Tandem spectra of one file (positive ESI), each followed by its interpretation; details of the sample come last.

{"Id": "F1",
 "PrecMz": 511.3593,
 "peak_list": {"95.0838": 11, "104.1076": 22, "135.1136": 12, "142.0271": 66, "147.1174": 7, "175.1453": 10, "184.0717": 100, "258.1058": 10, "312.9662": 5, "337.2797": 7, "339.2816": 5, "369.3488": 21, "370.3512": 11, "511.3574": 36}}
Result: Fragments with one fitting formula: 104.1076 C5H14NO+. Commonly read as 104.1076 (choline), though other structures fit. Formula: undetermined. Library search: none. It comes off at 6.6 min.

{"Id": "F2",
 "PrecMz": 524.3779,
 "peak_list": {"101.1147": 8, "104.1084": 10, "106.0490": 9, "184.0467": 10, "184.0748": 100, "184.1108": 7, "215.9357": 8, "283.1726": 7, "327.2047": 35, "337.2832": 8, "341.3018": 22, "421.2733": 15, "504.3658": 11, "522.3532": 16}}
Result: Fragments with one fitting formula: 106.0490 C3H8NO3+, 104.1084 C5H14NO+. Formula: undetermined. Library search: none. It comes off at 6.7 min.

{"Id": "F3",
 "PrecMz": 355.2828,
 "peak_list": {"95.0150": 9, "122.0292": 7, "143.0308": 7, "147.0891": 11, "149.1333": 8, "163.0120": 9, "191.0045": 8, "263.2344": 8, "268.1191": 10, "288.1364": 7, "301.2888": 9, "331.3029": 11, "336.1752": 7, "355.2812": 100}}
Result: The ion is C21H39O4+. A better scan would help confirm this. It comes off at 6.6 min.

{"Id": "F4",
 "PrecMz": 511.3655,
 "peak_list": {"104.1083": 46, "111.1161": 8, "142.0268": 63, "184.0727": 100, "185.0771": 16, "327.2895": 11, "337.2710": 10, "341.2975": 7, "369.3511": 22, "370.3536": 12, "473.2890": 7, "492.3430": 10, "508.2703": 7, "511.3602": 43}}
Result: Fragments with one fitting formula: 111.1161 C8H15+, 104.1083 C5H14NO+. Commonly read as 104.1083 (choline), though other structures fit. Formula: undetermined. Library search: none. It comes off at 6.5 min.

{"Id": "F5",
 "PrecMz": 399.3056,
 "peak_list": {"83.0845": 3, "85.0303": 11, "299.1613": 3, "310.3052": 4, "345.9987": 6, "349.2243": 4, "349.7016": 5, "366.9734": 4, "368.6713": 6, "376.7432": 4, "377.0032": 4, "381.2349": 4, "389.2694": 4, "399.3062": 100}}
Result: The ion is C21H44NaO5+. This ion alone may not settle the call. It comes off at 6.6 min.

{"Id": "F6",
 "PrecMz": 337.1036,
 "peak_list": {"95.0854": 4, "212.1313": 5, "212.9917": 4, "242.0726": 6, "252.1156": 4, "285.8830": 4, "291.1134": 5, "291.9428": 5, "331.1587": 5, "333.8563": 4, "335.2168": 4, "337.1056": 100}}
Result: The ion is C18H18NaO5+. This ion alone may not settle the call. It comes off at 6.7 min.

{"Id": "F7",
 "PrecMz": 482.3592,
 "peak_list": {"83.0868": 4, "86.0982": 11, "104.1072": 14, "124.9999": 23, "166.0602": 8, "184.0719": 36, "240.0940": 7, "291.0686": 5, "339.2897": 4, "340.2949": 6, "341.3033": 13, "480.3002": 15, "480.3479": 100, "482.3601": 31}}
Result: The ion is C24H53NO6P+. A better scan would help confirm this. It comes off at 6.5 min.

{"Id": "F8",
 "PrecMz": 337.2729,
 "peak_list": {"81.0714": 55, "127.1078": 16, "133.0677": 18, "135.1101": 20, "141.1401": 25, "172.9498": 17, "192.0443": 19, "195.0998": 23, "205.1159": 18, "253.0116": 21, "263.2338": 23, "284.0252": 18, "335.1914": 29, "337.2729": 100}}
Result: Ion formula probably C21H37O3+. It comes off at 6.6 min.

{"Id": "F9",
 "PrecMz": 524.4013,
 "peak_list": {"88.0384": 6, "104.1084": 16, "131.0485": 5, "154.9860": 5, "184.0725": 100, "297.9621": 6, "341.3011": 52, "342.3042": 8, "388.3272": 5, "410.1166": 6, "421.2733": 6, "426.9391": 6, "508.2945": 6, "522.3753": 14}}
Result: Ion formula probably C27H59NO6P+. Estimated probability 0.58. It comes off at 6.7 min.
Fragment ions: 341.3011: C21H41O3+; 184.0725: C5H15NO4P+; 131.0485: C9H7O+; 104.1084: C5H14NO+; 88.0384: C3H6NO2+
Ranked candidates for C27H58NO6P [M+H]+: Edelfosine, CCCCCCCCCCCCCCCCCCOCC(COP(=O)([O-])OCC[N+](C)(C)C)OC, p=46%; something else, p=54%

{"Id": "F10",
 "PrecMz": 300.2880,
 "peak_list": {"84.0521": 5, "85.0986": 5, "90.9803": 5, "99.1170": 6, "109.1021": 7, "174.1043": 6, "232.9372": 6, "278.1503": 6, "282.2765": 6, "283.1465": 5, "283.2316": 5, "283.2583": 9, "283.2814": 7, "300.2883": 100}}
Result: Ion formula probably C18H38NO2+. It comes off at 6.6 min.

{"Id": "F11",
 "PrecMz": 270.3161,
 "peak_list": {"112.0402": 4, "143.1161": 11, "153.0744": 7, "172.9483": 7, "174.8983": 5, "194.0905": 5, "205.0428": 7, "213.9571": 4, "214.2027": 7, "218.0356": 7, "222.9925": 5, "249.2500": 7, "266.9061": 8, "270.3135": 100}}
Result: The ion is C18H40N+. A better scan would help confirm this. It comes off at 6.5 min.

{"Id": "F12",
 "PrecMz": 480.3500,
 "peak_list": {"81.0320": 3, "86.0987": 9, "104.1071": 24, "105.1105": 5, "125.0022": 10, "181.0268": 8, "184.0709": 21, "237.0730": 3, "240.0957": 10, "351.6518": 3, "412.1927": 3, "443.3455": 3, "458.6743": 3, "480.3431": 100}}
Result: Fragments with one fitting formula: 104.1071 C5H14NO+. Commonly read as 104.1071 (choline), though other structures fit. Formula: undetermined. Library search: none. It comes off at 6.4 min.

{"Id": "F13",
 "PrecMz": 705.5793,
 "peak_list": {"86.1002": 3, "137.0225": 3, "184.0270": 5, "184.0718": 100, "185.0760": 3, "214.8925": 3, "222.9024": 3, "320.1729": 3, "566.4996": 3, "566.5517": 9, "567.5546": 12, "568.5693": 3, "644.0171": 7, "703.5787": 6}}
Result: Tentatively the lipid SM 34:0;O2 (C39H81N2O6P, [M+H]+). A better scan would help confirm this. Estimated probability 0.54. It comes off at 6.5 min.
Fragment ions: 566.5517: C36H72NO3+; 184.0718: C5H15NO4P+

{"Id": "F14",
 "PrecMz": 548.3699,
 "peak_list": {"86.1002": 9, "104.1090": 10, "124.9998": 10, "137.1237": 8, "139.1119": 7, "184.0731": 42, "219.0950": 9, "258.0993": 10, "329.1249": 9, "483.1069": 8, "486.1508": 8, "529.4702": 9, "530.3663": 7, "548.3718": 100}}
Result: Tentatively the lipid LPC 20:2 (C28H54NO7P, [M+H]+). It comes off at 6.5 min.

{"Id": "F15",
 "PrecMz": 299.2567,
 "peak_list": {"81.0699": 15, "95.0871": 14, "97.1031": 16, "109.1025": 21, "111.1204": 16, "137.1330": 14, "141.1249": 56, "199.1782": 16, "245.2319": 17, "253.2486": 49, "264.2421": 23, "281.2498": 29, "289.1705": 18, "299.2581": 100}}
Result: Ion formula probably C18H35O3+. It comes off at 6.5 min.

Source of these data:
Species: Homo sapiens
MS platform: impact
Material: feces
Extract: ethanol-water (9:1)
Method: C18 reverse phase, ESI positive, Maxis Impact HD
Clinical group: healthy
Time: day 0
Study: Malawi Legume Study
